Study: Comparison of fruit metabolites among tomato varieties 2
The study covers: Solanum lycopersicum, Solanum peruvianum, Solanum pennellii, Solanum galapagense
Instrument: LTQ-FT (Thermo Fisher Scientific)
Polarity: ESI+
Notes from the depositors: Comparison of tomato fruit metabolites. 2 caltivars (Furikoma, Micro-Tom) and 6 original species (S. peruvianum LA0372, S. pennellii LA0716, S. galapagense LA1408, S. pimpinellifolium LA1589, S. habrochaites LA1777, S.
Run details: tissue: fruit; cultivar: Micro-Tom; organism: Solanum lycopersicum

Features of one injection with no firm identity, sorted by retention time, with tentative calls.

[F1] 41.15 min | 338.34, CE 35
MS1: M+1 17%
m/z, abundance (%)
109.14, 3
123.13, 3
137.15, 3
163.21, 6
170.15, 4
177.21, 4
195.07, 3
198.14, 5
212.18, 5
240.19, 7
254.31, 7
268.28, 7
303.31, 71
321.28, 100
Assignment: Ion formula C22H44NO+; adduct and structure open. A better scan would help confirm this.

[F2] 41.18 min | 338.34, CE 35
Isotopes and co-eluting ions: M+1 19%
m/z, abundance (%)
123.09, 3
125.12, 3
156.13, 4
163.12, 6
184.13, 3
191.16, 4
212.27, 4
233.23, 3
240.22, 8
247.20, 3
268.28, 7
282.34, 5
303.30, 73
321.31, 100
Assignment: Ion formula C22H44NO+; adduct and structure open. A better scan would help confirm this.

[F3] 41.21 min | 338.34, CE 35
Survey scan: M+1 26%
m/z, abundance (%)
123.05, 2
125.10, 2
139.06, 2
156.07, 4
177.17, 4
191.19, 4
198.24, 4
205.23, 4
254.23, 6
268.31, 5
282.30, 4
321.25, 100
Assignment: Ion formula C22H44NO+; adduct and structure open. A better scan would help confirm this.

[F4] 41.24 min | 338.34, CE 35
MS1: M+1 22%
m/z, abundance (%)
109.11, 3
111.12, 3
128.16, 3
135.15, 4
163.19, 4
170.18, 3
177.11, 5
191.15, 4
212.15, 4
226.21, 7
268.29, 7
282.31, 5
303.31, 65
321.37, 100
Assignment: Ion formula C22H44NO+; adduct and structure open. A better scan would help confirm this.

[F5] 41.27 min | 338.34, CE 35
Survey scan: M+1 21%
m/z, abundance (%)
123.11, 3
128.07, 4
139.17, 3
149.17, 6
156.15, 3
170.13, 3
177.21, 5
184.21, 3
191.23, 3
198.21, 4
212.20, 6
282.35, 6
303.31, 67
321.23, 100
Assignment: Ion formula C22H44NO+; adduct and structure open. A better scan would help confirm this.

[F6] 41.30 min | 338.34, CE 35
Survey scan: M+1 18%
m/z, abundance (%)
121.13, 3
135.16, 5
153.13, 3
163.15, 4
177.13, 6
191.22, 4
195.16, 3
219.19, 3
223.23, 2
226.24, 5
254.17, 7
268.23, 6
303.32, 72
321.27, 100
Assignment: Ion formula C22H44NO+; adduct and structure open. A better scan would help confirm this.

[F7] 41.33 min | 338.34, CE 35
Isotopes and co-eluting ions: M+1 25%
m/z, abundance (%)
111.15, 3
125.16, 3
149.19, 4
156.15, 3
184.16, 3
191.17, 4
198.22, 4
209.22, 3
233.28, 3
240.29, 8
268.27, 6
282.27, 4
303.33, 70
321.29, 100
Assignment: Ion formula C22H44NO+; adduct and structure open. A better scan would help confirm this.

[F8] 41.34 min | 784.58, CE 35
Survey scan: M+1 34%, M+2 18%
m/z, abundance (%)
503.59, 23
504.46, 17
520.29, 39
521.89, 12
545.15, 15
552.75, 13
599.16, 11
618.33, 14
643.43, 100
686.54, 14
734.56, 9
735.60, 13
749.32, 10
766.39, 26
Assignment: A weak lead: PC 36:3, C44H82NO8P, [M+H]+.

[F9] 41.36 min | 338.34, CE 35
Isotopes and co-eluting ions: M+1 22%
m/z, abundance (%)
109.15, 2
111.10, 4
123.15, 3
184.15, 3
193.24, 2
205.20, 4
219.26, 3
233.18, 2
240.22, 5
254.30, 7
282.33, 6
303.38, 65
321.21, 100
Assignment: Ion formula C22H44NO+; adduct and structure open. A better scan would help confirm this.

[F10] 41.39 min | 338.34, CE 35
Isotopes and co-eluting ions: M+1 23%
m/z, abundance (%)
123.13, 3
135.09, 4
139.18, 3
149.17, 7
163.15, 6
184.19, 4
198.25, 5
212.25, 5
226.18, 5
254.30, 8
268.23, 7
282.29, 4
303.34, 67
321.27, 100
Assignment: Ion formula C22H44NO+; adduct and structure open. A better scan would help confirm this.

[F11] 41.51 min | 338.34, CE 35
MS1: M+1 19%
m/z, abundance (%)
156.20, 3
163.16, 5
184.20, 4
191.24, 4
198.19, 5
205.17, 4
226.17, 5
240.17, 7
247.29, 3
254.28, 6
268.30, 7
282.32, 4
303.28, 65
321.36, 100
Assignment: Ion formula C22H44NO+; adduct and structure open. A better scan would help confirm this.

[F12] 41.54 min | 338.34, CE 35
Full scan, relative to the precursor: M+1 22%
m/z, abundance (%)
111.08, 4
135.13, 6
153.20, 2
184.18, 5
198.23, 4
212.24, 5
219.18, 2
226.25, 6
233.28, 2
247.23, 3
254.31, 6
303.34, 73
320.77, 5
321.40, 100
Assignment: Ion formula C22H44NO+; adduct and structure open. A better scan would help confirm this.

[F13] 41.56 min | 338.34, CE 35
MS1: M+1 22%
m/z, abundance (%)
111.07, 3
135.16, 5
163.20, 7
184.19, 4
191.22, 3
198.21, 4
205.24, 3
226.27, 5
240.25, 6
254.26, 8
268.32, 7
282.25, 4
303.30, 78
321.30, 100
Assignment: Ion formula C22H44NO+; adduct and structure open. A better scan would help confirm this.

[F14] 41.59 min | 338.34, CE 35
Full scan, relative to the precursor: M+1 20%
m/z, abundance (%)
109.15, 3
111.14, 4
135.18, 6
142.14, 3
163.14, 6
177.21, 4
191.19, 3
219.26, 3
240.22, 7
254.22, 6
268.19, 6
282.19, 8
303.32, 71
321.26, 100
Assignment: Ion formula C22H44NO+; adduct and structure open. A better scan would help confirm this.

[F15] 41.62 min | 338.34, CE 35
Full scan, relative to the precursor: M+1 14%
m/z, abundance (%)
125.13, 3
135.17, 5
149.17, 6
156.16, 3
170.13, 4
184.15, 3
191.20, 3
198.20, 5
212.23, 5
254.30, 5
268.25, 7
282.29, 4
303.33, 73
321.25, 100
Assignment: Ion formula C22H44NO+; adduct and structure open. A better scan would help confirm this.
